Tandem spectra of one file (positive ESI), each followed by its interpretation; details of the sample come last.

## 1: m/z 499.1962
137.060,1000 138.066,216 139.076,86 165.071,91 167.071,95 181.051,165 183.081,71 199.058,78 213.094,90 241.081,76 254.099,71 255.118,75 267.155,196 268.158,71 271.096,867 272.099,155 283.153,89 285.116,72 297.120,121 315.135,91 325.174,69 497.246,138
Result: Best ion formula, uncertain: C27H31O9+. It comes off at 180 s.
Peak assignments: 137.060 = C8H9O2+ | 139.076 = C8H11O2+ | 165.071 = C13H9+ | 183.081 = C13H11O+ | 255.118 = C20H15+ | 271.096 = C16H15O4+ | 283.153 = C15H23O5+ | 285.116 = C10H21O9+ | 297.120 = C11H21O9+

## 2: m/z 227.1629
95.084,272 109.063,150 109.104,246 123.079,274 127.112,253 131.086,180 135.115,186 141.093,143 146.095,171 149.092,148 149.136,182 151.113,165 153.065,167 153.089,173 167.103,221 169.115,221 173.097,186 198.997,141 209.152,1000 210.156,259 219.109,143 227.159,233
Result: Ion formula C13H23O3+; adduct and structure open. This scan alone may not settle the call. Much of the strong signal is not assigned to this ion. It comes off at 180 s.

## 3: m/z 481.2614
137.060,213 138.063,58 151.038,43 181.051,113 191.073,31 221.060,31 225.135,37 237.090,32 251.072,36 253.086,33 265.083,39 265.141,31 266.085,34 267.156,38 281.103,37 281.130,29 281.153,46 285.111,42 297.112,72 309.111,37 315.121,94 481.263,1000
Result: Best ion formula, uncertain: C20H42NaO11+. Another ion of the same compound would help confirm this. It comes off at 182 s.

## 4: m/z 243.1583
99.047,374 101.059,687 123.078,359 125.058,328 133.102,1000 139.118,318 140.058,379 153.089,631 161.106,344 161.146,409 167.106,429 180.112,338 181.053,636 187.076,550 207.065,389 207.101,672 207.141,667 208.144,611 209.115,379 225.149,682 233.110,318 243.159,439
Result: Best ion formula, uncertain: C13H23O4+. This scan alone may not settle the call. Much of the strong signal is not assigned to this ion. It comes off at 176 s.

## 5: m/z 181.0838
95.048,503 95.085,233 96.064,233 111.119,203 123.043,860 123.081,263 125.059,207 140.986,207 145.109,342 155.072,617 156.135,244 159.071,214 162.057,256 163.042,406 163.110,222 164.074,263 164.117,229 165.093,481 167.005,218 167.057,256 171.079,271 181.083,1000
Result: Best ion formula, uncertain: C8H14NaO3+. Much of the strong signal is not assigned to this ion. It comes off at 180 s.

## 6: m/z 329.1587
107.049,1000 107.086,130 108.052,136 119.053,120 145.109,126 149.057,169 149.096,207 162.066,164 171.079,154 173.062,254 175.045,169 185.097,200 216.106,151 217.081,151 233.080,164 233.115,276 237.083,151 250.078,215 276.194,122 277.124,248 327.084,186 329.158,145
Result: Best ion formula, uncertain: C16H25O7+. This scan alone may not settle the call. It comes off at 177 s.

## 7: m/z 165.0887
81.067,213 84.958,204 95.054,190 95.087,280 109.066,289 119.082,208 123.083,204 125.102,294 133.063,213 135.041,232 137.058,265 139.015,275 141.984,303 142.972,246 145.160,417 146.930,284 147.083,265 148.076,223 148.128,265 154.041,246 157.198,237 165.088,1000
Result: Best ion formula, uncertain: C8H14NaO2+. This scan alone may not settle the call. It comes off at 177 s.

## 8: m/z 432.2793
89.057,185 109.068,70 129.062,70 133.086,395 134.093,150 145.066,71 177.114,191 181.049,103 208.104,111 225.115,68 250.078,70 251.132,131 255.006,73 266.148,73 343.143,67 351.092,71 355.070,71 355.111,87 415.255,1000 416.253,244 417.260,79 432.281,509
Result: Tentatively Nonaethylene glycol, OCCOCCOCCOCCOCCOCCOCCOCCOCCO or a related isomer (C18H38O10, [M+NH4]+). The call may need more than this one scan. It comes off at 176 s.
Peak assignments: 133.086 = C6H13O3+ | 177.114 = C11H15NO+• | 181.049 = C9H9O4+ | 415.255 = C18H39O10+ (loss of NH3) | 432.281 = C18H42NO10+ (precursor)
Candidates for C18H38O10 [M+NH4]+, with the chance of each: Nonaethylene glycol, OCCOCCOCCOCCOCCOCCOCCOCCOCCO (48%) | other (52%)

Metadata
Listed for the study as a whole: Homo sapiens, environmental samples
Mass spectrometer: maXis
Preparation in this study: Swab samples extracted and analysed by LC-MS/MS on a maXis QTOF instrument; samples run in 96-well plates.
Material: house wall surface
Project: Amazon skin and environmental samples
Tags: Amazon, skin, environment
